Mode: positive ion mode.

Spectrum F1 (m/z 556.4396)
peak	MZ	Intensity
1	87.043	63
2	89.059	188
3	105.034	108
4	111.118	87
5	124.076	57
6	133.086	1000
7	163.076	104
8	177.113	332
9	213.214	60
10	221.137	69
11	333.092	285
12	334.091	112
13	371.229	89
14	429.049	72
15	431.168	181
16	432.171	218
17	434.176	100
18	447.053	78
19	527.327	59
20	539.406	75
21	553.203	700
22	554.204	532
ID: Ion C28H62NO9+, likely [M+NH4]+ of C28H58O9; structure open. Some main peaks are unassigned, so the spectrum may be mixed. Retention 425 s.

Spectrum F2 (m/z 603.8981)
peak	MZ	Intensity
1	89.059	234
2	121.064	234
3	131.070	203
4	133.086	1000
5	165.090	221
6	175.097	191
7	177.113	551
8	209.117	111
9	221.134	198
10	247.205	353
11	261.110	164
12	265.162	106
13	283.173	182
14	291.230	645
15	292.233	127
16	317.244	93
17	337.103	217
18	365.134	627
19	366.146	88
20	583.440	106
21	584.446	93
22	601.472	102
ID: By mass alone: 133.086 C6H13O3+, 89.059 C4H9O2+. Possible markers: 133.086 (polyethylene glycol unit), 89.059 (polyethylene glycol unit). Retention 420 s.

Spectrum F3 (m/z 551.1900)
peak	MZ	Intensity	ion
1	105.034	179	C7H5O+
2	106.036	21
3	106.051	16
4	121.066	19
5	133.086	42	C6H13O3+
6	149.059	1000	C9H9O2+
7	150.064	106
8	151.065	16
9	163.076	61
10	193.086	80	C11H13O3+
11	193.119	13
12	199.095	12
13	233.073	15
14	247.202	23
15	333.092	70
16	337.094	17
17	338.104	13
18	370.288	14
19	407.201	16
20	451.225	21
21	495.258	14
22	548.324	18
ID: Best ion formula, uncertain: C30H31O10+. Another ion of the same compound would help confirm this. Retention 421 s.

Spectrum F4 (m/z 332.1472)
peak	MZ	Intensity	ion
1	79.053	13
2	85.067	12
3	105.034	759	C7H5O+ benzoyl
4	105.067	18
5	106.036	46
6	139.070	12
7	145.104	21
8	149.059	1000	C9H9O2+
9	150.063	113
10	151.063	11
11	163.073	18
12	165.060	14
13	200.085	10
14	205.074	10
15	274.902	13
16	277.202	11
17	278.196	20
18	285.154	12
19	295.209	45
20	296.210	12
21	300.165	13
22	313.203	19
ID: [M+NH4]+ of C18H18O5: Diethylene glycol dibenzoate, O=C(OCCOCCOC(=O)c1ccccc1)c1ccccc1. Class: Benzene and substituted derivatives. A better scan would help confirm this. Retention 401 s.
Candidates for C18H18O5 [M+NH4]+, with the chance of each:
Diethylene glycol dibenzoate, O=C(OCCOCCOC(=O)c1ccccc1)c1ccccc1: 0.91
something else: 0.09

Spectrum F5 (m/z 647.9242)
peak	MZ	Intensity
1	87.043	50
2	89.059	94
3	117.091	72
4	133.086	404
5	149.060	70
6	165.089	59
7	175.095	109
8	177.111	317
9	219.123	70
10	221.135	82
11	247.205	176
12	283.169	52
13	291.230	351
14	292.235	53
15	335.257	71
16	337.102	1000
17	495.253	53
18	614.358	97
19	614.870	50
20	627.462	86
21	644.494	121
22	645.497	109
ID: By mass alone: 133.086 C6H13O3+, 117.091 C6H13O2+, 89.059 C4H9O2+. Possible markers: 133.086 (polyethylene glycol unit). Retention 419 s.

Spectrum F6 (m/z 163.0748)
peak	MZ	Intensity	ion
1	77.037	313
2	84.944	47
3	105.034	1000	C7H5O+ (loss of C3H6O)
4	106.037	139
ID: Ion formula C10H11O2+; adduct and structure open. A better scan would help confirm this. Retention 413 s.
Candidates, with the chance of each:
Benzoylacetone, CC(=O)CC(=O)c1ccccc1 as [M+H]+: 0.30
2-hydroxypropyl benzoate, CC(O)COC(=O)c1ccccc1 as [M+H-H2O]+: 0.05
Allyl benzoate, C=CCOC(=O)c1ccccc1 as [M+H]+: 0.03
something else: 0.62

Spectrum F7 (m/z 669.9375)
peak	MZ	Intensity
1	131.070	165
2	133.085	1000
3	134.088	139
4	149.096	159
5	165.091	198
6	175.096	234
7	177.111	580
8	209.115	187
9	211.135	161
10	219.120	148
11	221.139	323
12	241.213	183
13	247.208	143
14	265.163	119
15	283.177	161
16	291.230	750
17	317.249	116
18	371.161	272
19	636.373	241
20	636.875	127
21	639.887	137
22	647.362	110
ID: By mass alone: 165.091 C10H13O2+, 149.096 C10H13O+, 131.070 C6H11O3+. Retention 419 s.

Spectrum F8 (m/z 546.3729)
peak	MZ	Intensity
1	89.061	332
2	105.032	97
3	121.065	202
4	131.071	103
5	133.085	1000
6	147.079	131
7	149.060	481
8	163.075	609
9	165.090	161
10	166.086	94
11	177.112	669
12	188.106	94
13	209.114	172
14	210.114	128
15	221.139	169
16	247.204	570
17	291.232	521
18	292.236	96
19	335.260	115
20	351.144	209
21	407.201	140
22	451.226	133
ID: By mass alone: 121.065 C8H9O+. Tentative formulas, best first: C27H52N3O8+ (score 0.09, explains 80%). Retention 422 s.

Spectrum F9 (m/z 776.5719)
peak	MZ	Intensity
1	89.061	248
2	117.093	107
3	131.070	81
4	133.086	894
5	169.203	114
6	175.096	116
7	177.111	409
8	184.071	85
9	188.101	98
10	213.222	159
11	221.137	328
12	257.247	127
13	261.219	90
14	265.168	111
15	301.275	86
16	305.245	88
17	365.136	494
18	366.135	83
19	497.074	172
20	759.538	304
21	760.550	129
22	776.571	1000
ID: Ion C38H82NO14+, likely [M+NH4]+ of C38H78O14; structure open. Retention 422 s.

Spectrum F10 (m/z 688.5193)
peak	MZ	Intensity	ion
1	87.044	103	C4H7O2+
2	89.060	247	C4H9O2+
3	111.117	85	C8H15+
4	117.093	106
5	131.069	73	C6H11O3+
6	133.086	1000	C6H13O3+
7	163.075	104	C10H11O2+
8	165.089	110
9	177.111	587	C8H17O4+
10	178.116	79
11	221.136	117
12	247.202	86
13	283.175	93	C12H27O7+
14	291.231	92	C19H31O2+
15	301.275	160	C21H35N+•
16	327.197	66
17	366.142	77
18	459.280	66	C20H43O11+
19	503.302	82	C22H47O12+
20	671.482	89
21	672.500	84
22	688.515	292	precursor
ID: Ion C34H74NO12+, likely [M+NH4]+ of C34H70O12; structure open. Retention 421 s.
Candidates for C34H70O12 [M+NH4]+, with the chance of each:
CCCCCCCCCCCCOCCOCCOCCOCCOCCOCCOCCOCCOCCOCCOCCO: 0.20
something else: 0.80

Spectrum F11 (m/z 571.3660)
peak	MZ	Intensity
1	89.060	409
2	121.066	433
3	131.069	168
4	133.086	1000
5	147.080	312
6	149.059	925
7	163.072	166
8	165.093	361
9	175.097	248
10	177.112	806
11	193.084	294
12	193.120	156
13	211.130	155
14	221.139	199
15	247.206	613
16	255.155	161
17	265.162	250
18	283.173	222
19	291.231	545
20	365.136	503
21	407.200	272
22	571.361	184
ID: By mass alone: 133.086 C6H13O3+, 89.060 C4H9O2+. Possible markers: 133.086 (polyethylene glycol unit), 89.060 (polyethylene glycol unit). Retention 423 s.

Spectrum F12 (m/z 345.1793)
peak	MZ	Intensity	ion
1	91.055	138	C7H7+
2	105.033	1000	C7H5O+
3	106.036	108
4	109.053	30
5	119.049	712	C8H7O+
6	120.052	28
7	149.060	504	C9H9O2+
8	150.067	33
9	163.073	989
10	164.079	109
11	171.077	33
12	197.050	39
13	215.051	30
14	226.059	28
15	231.145	33
16	263.177	29
17	278.095	30
18	282.233	31
19	285.085	33
20	311.194	36
21	312.187	40
22	323.223	32
ID: Best ion formula, uncertain: C19H25N2O4+. Retention 403 s.

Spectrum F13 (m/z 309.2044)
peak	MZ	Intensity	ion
1	81.070	58	C6H9+
2	91.056	90
3	93.072	54
4	103.053	50	C8H7+
5	105.032	90
6	109.069	118
7	119.078	69
8	123.041	234
9	135.120	48
10	147.063	61
11	151.084	46
12	157.099	60
13	165.090	77	C10H13O2+
14	179.107	102	C11H15O2+
15	192.096	70
16	193.121	1000	C12H17O2+
17	193.164	54
18	194.127	130
19	197.010	82
20	197.113	47
21	198.078	57
22	263.195	47
ID: Best ion formula, uncertain: C18H29O4+. Retention 405 s.

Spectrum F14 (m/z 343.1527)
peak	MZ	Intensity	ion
1	81.076	38
2	91.053	79
3	95.048	36
4	105.033	1000	C7H5O+
5	107.085	32
6	119.050	539
7	124.054	44
8	124.123	39
9	134.069	45
10	142.094	35
11	149.060	235	C9H9O2+
12	154.132	33
13	162.996	35
14	163.075	684	C10H11O2+
15	171.115	41
16	202.013	38
17	215.013	40
18	229.086	40	C14H13O3+
19	237.024	37
20	254.197	39
21	257.139	33
22	311.189	46
ID: Likely Di(propylene glycol) dibenzoate, CC(COCC(C)OC(=O)c1ccccc1)OC(=O)c1ccccc1 or a close isomer (C20H22O5, [M+H]+). Retention 402 s.
Candidates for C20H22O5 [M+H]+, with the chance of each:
Di(propylene glycol) dibenzoate, CC(COCC(C)OC(=O)c1ccccc1)OC(=O)c1ccccc1: 0.45
2-(2-benzoyloxypropoxy)propyl benzoate, CC(COC(=O)c1ccccc1)OCC(C)OC(=O)c1ccccc1: 0.10
3-(3-benzoyloxypropoxy)propyl benzoate, O=C(OCCCOCCCOC(=O)c1ccccc1)c1ccccc1: 0.08
2-(1-benzoyloxypropan-2-yloxy)propyl benzoate, CC(COC(=O)c1ccccc1)OC(C)COC(=O)c1ccccc1: 0.03
something else: 0.34

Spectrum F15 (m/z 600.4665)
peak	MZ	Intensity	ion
1	87.046	92
2	89.060	261	C4H9O2+
3	97.100	154
4	111.116	71	C8H15+
5	117.090	97	C6H13O2+
6	133.086	1000	C6H13O3+
7	163.074	165	C10H11O2+
8	177.111	684	C8H17O4+
9	221.135	199
10	257.250	90
11	261.105	216
12	265.162	91
13	365.133	688
14	366.136	133
15	391.209	72
16	415.251	273	C18H39O10+
17	416.255	115
18	427.104	110
19	487.154	64
20	583.439	368	C30H63O10+ (loss of NH3)
21	584.443	102
22	600.459	147
ID: [M+NH4]+ of C30H62O10; a weak lead is Polidocanol, CCCCCCCCCCCCOCCOCCOCCOCCOCCOCCOCCOCCOCCO or something close to it. Retention 425 s.
Candidates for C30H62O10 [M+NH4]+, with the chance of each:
Polidocanol, CCCCCCCCCCCCOCCOCCOCCOCCOCCOCCOCCOCCOCCO: 0.62
CCCCCCCCCCCCC(O)COCCOCCOCCOCCOCCOCCOCCOCCO: 0.04
CCCCCCCCOCCOCCOCCOCCOCCOCCOCCOCCOCCOCCCC: 0.04
CCCCCCCOCCOCCOCCOCCOCCOCCOCCOCCOCCOCCCCC: 0.03
CCCCCCOCCOCCOCCOCCOCCOCCOCCOCCOCCOCCCCCC: 0.03
something else: 0.24

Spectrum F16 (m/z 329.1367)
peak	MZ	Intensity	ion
1	91.054	48	C7H7+
2	95.087	27
3	99.045	23
4	105.033	722	C7H5O+
5	109.099	25
6	119.049	382	C8H7O+
7	119.075	28
8	120.051	63
9	137.135	26
10	149.059	1000	C9H9O2+
11	150.059	22
12	151.066	22
13	163.074	318
14	164.076	33
15	189.024	22
16	196.141	24
17	271.161	23
18	277.202	41
19	278.204	22
20	311.185	41
21	312.216	25
22	313.226	45
ID: Ion C19H21O5+, likely [M+H]+ of C19H20O5; structure open. A better scan would help confirm this. Retention 401 s.

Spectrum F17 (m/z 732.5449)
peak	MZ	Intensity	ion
1	89.060	142	C4H9O2+
2	117.091	65	C6H13O2+
3	131.076	58
4	133.086	1000	C6H13O3+
5	134.088	93
6	165.090	49	C10H13O2+
7	169.194	53	C12H25+
8	175.096	54	C8H15O4+
9	177.109	282
10	178.113	72
11	213.222	100
12	221.137	170	C10H21O5+
13	257.247	85	C16H33O2+
14	283.175	129	C12H27O7+
15	291.233	86
16	301.273	98	C18H37O3+
17	421.235	65
18	547.330	95	C24H51O13+
19	702.417	65
20	715.512	194
21	716.516	105	C35H74NO13+ (loss of CH4)
22	732.548	406	precursor
ID: Likely CCCCCCCCCCCCOCCOCCOCCOCCOCCOCCOCCOCCOCCOCCOCCOCCO or a close isomer (C36H74O13, [M+NH4]+). Retention 420 s.
Candidates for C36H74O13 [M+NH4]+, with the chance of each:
CCCCCCCCCCCCOCCOCCOCCOCCOCCOCCOCCOCCOCCOCCOCCOCCO: 0.71
something else: 0.29

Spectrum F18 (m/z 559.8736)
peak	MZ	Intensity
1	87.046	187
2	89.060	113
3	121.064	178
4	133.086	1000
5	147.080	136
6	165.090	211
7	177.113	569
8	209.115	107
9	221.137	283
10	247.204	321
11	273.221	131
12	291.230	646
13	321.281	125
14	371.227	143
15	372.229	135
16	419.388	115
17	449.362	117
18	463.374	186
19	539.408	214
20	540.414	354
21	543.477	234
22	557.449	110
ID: By mass alone: 133.086 C6H13O3+, 89.060 C4H9O2+. Possible markers: 133.086 (polyethylene glycol unit). Retention 422 s.

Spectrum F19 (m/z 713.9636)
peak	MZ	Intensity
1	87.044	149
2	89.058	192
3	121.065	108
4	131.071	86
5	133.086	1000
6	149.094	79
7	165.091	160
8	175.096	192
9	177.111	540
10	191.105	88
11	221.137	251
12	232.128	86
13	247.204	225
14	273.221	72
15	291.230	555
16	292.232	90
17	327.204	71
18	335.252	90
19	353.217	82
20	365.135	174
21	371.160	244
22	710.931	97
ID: By mass alone: 165.091 C10H13O2+, 133.086 C6H13O3+, 121.065 C8H9O+, 87.044 C4H7O2+. Possible markers: 133.086 (polyethylene glycol unit). Retention 416 s.

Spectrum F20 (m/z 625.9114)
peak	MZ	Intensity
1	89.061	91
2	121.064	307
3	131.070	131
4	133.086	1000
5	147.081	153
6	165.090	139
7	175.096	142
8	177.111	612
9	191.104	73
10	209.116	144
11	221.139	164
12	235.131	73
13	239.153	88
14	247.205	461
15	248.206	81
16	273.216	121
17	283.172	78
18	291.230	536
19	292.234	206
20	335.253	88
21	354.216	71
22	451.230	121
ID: By mass alone: 133.086 C6H13O3+, 131.070 C6H11O3+. Possible markers: 133.086 (polyethylene glycol unit). Retention 419 s.

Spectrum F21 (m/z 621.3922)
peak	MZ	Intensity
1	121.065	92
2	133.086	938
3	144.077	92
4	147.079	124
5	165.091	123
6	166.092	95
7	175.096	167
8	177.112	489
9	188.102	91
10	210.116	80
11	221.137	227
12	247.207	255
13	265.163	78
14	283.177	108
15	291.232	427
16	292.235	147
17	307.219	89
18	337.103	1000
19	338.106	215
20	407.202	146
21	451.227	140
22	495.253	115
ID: By mass alone: 165.091 C10H13O2+, 133.086 C6H13O3+, 121.065 C8H9O+. Possible markers: 133.086 (polyethylene glycol unit). Retention 407 s.

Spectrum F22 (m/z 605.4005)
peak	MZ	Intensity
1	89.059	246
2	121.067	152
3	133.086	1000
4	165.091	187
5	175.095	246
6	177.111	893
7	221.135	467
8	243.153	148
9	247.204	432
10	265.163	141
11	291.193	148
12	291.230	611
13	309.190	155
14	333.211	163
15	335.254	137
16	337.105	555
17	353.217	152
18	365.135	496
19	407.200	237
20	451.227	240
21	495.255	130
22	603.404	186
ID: By mass alone: 133.086 C6H13O3+, 89.059 C4H9O2+. Possible markers: 133.086 (polyethylene glycol unit), 89.059 (polyethylene glycol unit). Retention 408 s.

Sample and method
Species: Homo sapiens
Instrument: maXis
Study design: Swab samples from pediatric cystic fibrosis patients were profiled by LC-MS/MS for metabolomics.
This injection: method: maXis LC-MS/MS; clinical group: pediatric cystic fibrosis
Study: Pediatric CF samples
Tags: Cystic fibrosis, pediatric
